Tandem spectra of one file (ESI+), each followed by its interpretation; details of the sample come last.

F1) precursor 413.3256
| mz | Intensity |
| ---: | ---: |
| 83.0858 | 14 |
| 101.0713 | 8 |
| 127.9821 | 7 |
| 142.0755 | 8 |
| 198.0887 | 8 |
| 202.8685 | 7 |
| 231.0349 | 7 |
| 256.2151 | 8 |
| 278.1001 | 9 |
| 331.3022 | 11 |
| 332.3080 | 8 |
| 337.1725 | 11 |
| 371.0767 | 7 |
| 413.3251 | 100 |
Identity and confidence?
Small ions: 101.0713 C4H9N2O+, 83.0858 C6H11+. RT = 6.9 min

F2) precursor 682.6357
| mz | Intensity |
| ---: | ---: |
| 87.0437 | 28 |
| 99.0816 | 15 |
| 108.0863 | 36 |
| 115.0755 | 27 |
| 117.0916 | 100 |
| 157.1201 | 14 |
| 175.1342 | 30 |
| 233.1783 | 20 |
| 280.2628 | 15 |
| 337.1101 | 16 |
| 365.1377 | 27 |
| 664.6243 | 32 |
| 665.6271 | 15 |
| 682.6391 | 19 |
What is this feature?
Tentative composition C42H84NO5+. (p = 0.67). RT = 9.2 min.
Structure candidates for C42H83NO5 [M+H]+, most likely first: 0.04 CCCCCCCCCCCCC(O)C=CC(O)C(N)COC(=O)CCCCCCCCCCCCCCCCCCCCCCCO | 0.96 not listed
Assigned peaks: 682.6391: C42H84NO5+ precursor | 664.6243: C42H82NO4+ (H2O lost) | 233.1783: C15H23NO+• | 175.1342: C9H19O3+ | 117.0916: C6H13O2+ | 115.0755: C6H11O2+ | 99.0816: C6H11O+ | 87.0437: C4H7O2+

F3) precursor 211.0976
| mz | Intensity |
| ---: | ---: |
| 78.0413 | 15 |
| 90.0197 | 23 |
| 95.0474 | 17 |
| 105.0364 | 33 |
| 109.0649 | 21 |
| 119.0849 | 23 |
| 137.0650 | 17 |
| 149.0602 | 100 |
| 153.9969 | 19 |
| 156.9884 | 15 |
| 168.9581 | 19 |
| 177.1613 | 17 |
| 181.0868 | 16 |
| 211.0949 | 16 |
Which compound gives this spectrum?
Ion C11H15O4+, likely [M+H]+ of C11H14O4; structure open. Much of the strong signal is not assigned to this ion. RT = 6.9 min

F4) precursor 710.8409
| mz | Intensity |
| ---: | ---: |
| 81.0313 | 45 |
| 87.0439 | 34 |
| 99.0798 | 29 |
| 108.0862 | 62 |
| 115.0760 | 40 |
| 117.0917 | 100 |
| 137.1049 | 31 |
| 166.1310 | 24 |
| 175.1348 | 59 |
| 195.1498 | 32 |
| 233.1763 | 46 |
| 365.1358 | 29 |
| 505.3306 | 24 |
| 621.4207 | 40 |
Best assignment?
Small ions: 117.0917 C6H13O2+, 115.0760 C6H11O2+, 87.0439 C4H7O2+. RT = 9.5 min

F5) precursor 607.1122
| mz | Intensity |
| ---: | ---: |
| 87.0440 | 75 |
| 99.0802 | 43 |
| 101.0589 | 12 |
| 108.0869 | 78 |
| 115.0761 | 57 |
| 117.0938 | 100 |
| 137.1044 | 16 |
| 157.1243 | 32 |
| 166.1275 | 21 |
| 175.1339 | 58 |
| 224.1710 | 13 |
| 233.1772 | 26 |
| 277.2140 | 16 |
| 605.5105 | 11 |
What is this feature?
Small ions: 115.0761 C6H11O2+, 87.0440 C4H7O2+. RT = 9.6 min

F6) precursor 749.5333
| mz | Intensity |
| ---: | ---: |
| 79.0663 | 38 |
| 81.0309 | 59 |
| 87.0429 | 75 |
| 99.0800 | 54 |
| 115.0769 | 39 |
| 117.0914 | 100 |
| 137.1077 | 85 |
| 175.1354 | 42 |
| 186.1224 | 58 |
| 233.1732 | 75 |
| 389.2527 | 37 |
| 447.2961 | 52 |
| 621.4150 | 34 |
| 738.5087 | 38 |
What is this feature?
Small ions: 137.1077 C8H13N2+. RT = 8.9 min

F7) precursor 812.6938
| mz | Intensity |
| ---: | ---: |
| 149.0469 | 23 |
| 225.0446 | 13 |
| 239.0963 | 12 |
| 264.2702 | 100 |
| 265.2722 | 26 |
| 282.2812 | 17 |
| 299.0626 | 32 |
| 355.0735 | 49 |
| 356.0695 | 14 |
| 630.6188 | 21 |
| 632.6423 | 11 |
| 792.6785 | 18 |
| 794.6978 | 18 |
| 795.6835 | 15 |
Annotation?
Reads as siloxane background ion. (p = 0.95). RT = 9.5 min

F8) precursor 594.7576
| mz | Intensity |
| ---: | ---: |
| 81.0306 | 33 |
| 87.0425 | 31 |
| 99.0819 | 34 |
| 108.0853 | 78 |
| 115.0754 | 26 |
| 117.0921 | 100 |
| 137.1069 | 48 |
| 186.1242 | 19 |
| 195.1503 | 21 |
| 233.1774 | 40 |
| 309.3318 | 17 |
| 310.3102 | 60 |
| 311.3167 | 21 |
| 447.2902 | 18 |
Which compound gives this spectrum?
Small ions: 117.0921 C6H13O2+. RT = 9.3 min

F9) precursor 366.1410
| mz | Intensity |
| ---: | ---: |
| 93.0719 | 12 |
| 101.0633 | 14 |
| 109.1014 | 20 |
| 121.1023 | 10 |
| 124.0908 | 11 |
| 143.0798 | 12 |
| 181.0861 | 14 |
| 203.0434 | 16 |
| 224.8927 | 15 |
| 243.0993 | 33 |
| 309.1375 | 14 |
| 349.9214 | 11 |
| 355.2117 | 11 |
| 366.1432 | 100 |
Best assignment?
Small ions: 121.1023 C9H13+, 109.1014 C8H13+. RT = 6.8 min

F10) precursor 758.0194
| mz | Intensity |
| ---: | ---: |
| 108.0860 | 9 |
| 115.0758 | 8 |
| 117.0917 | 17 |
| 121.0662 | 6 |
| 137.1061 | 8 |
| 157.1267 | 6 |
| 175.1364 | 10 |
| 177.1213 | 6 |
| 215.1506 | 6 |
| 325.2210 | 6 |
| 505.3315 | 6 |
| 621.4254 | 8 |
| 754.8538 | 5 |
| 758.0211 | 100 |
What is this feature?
Small ions: 121.0662 C8H9O+, 117.0917 C6H13O2+. RT = 8.3 min

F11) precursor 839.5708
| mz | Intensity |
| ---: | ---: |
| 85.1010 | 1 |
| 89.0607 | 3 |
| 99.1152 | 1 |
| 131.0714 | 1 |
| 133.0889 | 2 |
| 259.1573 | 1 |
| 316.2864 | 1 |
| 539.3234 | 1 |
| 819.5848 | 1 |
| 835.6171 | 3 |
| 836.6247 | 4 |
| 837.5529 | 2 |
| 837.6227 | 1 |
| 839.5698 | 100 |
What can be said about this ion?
Small ions: 131.0714 C6H11O3+, 89.0607 C4H9O2+, 85.1010 C6H13+. Often a marker: 89.0607 (polyethylene glycol unit); isomers are possible. RT = 5.8 min

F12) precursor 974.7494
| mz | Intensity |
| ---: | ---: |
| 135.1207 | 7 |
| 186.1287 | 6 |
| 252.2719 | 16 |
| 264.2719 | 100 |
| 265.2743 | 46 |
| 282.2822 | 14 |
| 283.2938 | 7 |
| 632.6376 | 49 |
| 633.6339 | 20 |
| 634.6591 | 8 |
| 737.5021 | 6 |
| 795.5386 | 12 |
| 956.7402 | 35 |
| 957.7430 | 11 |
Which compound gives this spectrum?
Tentative composition C54H104NO13+. RT = 8.0 min

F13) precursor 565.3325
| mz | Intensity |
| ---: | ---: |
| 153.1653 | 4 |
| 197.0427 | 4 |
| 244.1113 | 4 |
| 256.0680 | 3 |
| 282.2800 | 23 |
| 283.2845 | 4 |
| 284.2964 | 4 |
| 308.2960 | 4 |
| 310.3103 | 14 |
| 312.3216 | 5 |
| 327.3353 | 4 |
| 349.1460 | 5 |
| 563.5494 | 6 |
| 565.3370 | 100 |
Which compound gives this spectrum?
Small ions: 153.1653 C11H21+. RT = 9.5 min

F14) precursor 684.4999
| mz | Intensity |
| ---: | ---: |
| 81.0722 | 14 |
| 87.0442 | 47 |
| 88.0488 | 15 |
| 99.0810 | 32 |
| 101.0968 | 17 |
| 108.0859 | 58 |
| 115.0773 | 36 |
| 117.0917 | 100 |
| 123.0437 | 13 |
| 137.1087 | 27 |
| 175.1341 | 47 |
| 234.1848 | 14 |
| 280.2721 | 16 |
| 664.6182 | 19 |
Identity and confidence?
Small ions: 137.1087 C8H13N2+, 117.0917 C6H13O2+, 101.0968 C6H13O+, 99.0810 C6H11O+, 87.0442 C4H7O2+. RT = 9.0 min

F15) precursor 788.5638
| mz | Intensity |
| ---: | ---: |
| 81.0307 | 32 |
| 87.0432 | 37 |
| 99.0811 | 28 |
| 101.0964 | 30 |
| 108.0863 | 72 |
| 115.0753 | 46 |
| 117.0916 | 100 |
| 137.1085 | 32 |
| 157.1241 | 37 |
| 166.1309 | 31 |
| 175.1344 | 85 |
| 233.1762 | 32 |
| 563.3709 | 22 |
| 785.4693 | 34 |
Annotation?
Small ions: 137.1085 C8H13N2+, 99.0811 C6H11O+. RT = 9.3 min

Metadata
Source: Homo sapiens
Instrument: maXis
Clinical group: vaginal birth
Extract: 90% EtOH
Material: stool
Treatment: antibiotic use within <1 month
Dataset: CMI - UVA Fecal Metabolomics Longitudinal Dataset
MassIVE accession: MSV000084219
